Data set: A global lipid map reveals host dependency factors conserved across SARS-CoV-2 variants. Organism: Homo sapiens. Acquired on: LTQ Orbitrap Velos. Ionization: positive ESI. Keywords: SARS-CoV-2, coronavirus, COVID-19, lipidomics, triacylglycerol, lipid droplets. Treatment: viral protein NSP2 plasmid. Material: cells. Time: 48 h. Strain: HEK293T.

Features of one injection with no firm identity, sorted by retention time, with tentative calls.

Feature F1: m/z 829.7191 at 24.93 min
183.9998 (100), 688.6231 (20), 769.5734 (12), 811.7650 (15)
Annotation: Tentative composition C48H98N2O6P+. A better scan would help confirm this.

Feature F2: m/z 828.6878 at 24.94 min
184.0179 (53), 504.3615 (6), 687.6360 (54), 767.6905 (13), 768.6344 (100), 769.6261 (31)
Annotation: Tentative composition C48H95NO7P+. A better scan would help confirm this.

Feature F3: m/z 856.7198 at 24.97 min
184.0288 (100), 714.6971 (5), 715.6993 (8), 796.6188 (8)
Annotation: Likely formula C50H100NO8P ([M+H-H2O]+, ion C50H99NO7P+).

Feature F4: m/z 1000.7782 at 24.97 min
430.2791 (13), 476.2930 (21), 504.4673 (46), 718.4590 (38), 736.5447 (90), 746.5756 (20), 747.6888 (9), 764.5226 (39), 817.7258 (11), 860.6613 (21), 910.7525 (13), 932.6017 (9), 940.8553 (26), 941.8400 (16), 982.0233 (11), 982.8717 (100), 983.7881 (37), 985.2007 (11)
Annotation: Tentative composition C60H107NO8P+. A better scan would help confirm this.

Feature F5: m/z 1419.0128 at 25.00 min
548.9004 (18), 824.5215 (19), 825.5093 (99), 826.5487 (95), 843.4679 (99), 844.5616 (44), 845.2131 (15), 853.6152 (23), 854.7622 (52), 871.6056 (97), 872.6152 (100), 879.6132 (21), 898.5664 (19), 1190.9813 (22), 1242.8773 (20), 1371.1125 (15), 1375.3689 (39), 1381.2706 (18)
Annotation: Tentative composition C77H146NO17P2+. Much of the strong signal is not assigned to this ion.

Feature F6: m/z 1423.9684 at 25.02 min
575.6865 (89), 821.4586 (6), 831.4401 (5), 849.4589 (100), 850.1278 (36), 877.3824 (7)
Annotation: Tentative composition C77H142NaO17P2+. A better scan would help confirm this. Much of the strong signal is not assigned to this ion.

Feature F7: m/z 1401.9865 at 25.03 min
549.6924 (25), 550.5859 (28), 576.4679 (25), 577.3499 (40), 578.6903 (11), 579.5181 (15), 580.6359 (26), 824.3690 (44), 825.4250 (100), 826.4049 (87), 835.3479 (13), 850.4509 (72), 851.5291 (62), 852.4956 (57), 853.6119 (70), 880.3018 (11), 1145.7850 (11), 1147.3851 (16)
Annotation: Tentative composition C77H143O17P2+. This ion alone may not settle the call. Much of the strong signal is not assigned to this ion.

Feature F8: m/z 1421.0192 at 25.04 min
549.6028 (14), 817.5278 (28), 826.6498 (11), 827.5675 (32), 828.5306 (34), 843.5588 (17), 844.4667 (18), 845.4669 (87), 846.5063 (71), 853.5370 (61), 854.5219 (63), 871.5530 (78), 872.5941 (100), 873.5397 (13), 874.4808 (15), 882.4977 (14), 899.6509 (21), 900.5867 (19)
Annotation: Tentative composition C77H146NO17P2+. The selected precursor is its M+2 isotope peak.

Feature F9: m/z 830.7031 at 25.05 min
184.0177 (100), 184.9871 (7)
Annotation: Tentative composition C48H97NO7P+. Likely class: Glycerophospholipids.

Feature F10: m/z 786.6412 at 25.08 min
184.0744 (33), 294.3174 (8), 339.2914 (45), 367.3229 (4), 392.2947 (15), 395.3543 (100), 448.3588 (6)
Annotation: Fragments: 395.3543 C25H47O3+, 339.2914 C21H39O3+, 184.0744 C5H15NO4P+. A weak lead: PE O-40:2, C45H88NO7P, [M+H]+.

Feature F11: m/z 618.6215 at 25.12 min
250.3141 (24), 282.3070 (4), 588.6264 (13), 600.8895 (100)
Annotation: Tentative composition C41H80NO2+. A better scan would help confirm this. Much of the strong signal is not assigned to this ion.

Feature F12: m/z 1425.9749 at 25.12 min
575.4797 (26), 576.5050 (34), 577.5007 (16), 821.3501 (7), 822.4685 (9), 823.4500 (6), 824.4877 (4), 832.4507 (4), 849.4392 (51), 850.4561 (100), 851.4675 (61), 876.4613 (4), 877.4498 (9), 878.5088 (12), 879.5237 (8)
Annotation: Tentative composition C77H142NaO17P2+. The selected precursor is its M+2 isotope peak.

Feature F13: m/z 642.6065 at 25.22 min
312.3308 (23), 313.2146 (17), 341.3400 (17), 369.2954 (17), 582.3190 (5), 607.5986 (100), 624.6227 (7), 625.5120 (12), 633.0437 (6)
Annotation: Tentative composition C39H80NO5+. Much of the strong signal is not assigned to this ion.

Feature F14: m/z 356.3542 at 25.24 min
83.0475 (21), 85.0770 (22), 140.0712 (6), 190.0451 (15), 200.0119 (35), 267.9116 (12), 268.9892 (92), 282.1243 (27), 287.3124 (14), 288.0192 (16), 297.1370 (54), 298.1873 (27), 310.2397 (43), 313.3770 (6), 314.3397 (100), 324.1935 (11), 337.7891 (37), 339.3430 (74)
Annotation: Ion formula C22H46NO2+; adduct and structure open. Much of the strong signal is not assigned to this ion.

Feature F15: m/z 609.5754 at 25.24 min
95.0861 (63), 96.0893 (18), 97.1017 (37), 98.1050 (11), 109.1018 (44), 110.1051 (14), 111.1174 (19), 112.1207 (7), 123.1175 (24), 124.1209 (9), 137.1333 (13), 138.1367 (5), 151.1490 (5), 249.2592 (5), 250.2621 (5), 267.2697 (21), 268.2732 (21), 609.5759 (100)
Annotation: Small ions: 109.1018 C8H13+, 97.1017 C7H13+, 95.0861 C7H11+.
